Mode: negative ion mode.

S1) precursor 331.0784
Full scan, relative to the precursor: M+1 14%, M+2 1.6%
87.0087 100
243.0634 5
Tentative composition C12H15N2O9-. Estimated probability 0.71. RT = 306 s Collision energy 57.
Annotated peaks: 87.0087 C3H3O3-

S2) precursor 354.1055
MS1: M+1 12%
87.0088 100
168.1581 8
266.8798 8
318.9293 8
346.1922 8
No confident formula. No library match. RT = 306 s Collision energy 57.

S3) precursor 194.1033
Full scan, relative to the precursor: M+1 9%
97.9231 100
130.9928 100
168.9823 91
Tentative composition C7H16NO5-. Much of the strong signal is not assigned to this ion. RT = 307 s Collision energy 57.

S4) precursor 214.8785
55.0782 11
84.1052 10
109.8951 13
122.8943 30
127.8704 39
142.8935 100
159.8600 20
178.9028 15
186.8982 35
Reads as inorganic or metal-containing ion. Estimated probability 0.80. RT = 308 s Collision energy 57.

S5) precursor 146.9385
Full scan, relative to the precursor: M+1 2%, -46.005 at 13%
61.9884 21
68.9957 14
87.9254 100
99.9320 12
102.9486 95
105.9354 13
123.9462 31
Reads as inorganic or metal-containing ion. Estimated probability 0.80. RT = 308 s Collision energy 57.

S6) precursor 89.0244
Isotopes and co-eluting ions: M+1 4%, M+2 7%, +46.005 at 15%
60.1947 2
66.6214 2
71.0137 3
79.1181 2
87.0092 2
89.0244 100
The ion is C3H5O3-. A better scan would help confirm this. RT = 308 s Collision energy 57.

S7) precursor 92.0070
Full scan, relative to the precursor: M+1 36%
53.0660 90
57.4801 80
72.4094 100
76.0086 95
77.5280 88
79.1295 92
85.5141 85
Tentative composition C2H3O4-. What was isolated is the M+1 isotope of that ion. RT = 308 s Collision energy 57.

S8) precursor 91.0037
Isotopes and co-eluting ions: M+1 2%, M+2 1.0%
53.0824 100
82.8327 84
Tentative composition C2H3O4-. A better scan would help confirm this. Much of the strong signal is not assigned to this ion. RT = 309 s Collision energy 57.

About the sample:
Organism or sample type: Homo sapiens; Rickettsia parkeri
Instrument: Thermo Q Exactive HF hybrid Orbitrap
Time: 4 days
Treatment: Rickettsia parkeri infection
Material: A549 cells
Strain: A549
Sample metadata: genotype: Rickettsia parkeri & human
Data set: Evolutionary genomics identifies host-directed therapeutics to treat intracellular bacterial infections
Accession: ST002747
